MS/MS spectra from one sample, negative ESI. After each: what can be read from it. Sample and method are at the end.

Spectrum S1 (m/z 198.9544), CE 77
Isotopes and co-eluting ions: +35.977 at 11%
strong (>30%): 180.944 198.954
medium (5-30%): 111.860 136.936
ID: Likely inorganic or metal-containing ion. Confidence 0.80. Retention time: 445 s.

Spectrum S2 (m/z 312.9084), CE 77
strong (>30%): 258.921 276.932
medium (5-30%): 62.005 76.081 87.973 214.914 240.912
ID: Reads as silver adduct ion (AgC8H4N3O2S-). Confidence 0.55. Retention time: 445 s.

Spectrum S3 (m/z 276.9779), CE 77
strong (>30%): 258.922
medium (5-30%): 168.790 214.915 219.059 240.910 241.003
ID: Likely inorganic or metal-containing ion. Confidence 0.80. Retention time: 445 s.

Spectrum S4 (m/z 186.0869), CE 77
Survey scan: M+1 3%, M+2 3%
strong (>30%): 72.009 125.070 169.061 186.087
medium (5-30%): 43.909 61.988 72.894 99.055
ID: Precursor loses NH3 to 169.061. Retention time: 445 s.

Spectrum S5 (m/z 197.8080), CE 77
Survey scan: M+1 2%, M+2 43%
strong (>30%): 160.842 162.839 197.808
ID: Likely inorganic or metal-containing ion. Confidence 0.65. Retention time: 446 s.

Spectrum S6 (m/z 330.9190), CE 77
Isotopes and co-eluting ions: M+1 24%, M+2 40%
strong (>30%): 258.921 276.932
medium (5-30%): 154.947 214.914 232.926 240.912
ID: Likely inorganic or metal-containing ion. Confidence 0.80. Retention time: 446 s.

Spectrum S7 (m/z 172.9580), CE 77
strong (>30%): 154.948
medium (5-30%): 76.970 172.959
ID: Likely inorganic or metal-containing ion. This scan alone may not settle the call. Confidence 0.78. The spectrum may be mixed. Retention time: 446 s.

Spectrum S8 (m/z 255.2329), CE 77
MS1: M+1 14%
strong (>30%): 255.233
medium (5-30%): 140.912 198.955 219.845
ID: The ion is C16H31O2-. Retention time: 447 s.

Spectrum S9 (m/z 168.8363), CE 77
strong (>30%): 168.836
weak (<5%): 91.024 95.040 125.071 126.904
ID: Likely inorganic or metal-containing ion. This scan alone may not settle the call. Confidence 0.78. Retention time: 447 s.

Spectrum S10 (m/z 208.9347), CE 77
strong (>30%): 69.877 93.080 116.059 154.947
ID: Best ion formula, uncertain: C5H3Cl2N2OS-. This scan alone may not settle the call. Some main peaks are unassigned, so the spectrum may be mixed. Retention time: 447 s.

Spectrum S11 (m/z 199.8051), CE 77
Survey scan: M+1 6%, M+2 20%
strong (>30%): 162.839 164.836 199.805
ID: Likely inorganic or metal-containing ion. This scan alone may not settle the call. Confidence 0.78. Retention time: 447 s.

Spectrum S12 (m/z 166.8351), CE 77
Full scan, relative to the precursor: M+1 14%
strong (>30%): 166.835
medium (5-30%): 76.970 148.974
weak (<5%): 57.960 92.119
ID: Likely inorganic or metal-containing ion. Confidence 0.65. Retention time: 448 s.

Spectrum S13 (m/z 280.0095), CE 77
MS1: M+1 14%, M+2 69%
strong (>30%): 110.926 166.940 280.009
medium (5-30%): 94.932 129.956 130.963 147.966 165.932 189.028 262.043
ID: Likely inorganic or metal-containing ion. Confidence 0.80. Retention time: 449 s.

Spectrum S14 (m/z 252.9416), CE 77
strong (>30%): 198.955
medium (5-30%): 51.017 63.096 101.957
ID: Likely inorganic or metal-containing ion. Confidence 0.65. Retention time: 449 s.

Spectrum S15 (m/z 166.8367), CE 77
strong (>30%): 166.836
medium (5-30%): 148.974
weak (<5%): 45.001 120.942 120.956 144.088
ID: Likely inorganic or metal-containing ion. Confidence 0.65. The spectrum may be mixed. Retention time: 449 s.

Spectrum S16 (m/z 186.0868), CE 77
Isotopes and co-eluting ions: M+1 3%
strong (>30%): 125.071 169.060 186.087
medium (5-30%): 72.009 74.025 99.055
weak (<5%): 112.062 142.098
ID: Precursor loses NH3 to 169.060. Retention time: 449 s.

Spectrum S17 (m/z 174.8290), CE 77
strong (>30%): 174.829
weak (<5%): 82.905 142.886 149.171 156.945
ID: Likely inorganic or metal-containing ion. Confidence 0.65. Retention time: 449 s.

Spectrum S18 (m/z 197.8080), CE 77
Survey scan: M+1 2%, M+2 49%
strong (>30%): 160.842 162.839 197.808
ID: Likely inorganic or metal-containing ion. Confidence 0.80. Retention time: 449 s.

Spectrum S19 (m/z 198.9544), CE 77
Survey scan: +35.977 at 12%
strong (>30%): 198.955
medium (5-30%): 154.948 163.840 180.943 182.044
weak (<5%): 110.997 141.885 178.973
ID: Likely inorganic or metal-containing ion. Confidence 0.80. Retention time: 449 s.

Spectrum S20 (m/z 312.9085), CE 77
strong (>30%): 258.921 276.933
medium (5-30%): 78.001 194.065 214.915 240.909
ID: Reads as silver adduct ion (AgC8H4N3O2S-). Confidence 0.55. Retention time: 449 s.

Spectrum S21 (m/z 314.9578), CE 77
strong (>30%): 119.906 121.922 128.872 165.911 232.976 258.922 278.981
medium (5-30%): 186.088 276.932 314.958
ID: Likely inorganic or metal-containing ion. Confidence 0.80. Retention time: 450 s.

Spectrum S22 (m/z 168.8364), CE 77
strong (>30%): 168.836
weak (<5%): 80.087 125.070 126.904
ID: Likely inorganic or metal-containing ion. This scan alone may not settle the call. Confidence 0.78. Retention time: 450 s.

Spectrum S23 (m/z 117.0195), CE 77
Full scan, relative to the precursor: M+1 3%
strong (>30%): 73.030 [C3H5O2- (loss of CO2)] 117.020 [precursor]
medium (5-30%): 99.009 [C4H3O3- (loss of H2O)] 99.926
ID: Likely Succinic acid, O=C(O)CCC(=O)O (C4H6O4, [M-H]-). Confidence 0.77. Retention time: 450 s.
Chance of each structure for C4H6O4 [M-H]-: 0.77 Succinic acid, O=C(O)CCC(=O)O | 0.23 not listed

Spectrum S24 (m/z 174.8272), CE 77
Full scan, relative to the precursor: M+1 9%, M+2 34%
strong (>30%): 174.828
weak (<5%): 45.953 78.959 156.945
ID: Likely inorganic or metal-containing ion. This scan alone may not settle the call. Confidence 0.78. Retention time: 452 s.

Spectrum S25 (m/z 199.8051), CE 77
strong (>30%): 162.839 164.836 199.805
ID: Likely inorganic or metal-containing ion. This scan alone may not settle the call. Confidence 0.77. Retention time: 452 s.

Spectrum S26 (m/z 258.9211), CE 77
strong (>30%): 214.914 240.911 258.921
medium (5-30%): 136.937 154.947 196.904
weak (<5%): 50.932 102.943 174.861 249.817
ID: Likely inorganic or metal-containing ion. Confidence 0.80. Retention time: 452 s.

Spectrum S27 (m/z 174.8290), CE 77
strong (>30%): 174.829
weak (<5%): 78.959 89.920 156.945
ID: Likely inorganic or metal-containing ion. This scan alone may not settle the call. Confidence 0.78. Retention time: 453 s.

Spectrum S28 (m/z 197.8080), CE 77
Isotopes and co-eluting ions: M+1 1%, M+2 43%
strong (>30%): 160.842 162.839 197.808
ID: Likely inorganic or metal-containing ion. Confidence 0.65. Retention time: 453 s.

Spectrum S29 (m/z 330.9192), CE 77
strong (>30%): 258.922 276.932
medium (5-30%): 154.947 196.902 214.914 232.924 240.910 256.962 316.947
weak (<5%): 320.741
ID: Likely inorganic or metal-containing ion. Confidence 0.80. Retention time: 453 s.

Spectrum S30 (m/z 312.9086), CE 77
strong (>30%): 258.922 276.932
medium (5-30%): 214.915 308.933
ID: Reads as silver adduct ion (AgC8H4N3O2S-). Confidence 0.55. Retention time: 453 s.

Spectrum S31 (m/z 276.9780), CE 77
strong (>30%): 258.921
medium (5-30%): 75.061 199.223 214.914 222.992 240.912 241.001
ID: Likely inorganic or metal-containing ion. Confidence 0.80. Retention time: 453 s.

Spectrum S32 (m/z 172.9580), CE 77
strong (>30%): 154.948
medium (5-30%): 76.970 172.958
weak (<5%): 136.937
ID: Likely inorganic or metal-containing ion. This scan alone may not settle the call. Confidence 0.78. The spectrum may be mixed. Retention time: 454 s.

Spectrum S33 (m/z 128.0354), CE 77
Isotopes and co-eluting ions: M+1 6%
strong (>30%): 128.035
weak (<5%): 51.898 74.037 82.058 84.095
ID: Best ion formula, uncertain: C5H6NO3-. Retention time: 455 s.

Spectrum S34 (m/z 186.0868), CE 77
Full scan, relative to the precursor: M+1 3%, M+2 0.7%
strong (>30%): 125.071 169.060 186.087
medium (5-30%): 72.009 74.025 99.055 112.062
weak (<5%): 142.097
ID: Precursor loses NH3 to 169.060. Retention time: 455 s.

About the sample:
Species: Escherichia coli
Acquired on: Thermo Orbitrap Exploris 240
Preparation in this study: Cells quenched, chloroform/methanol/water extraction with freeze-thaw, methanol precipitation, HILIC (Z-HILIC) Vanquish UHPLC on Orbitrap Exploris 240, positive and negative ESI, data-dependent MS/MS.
Strain: clinical isolate
Material: bacterial cell pellet
Treatment: untreated growth control
Time: 4 h
Study: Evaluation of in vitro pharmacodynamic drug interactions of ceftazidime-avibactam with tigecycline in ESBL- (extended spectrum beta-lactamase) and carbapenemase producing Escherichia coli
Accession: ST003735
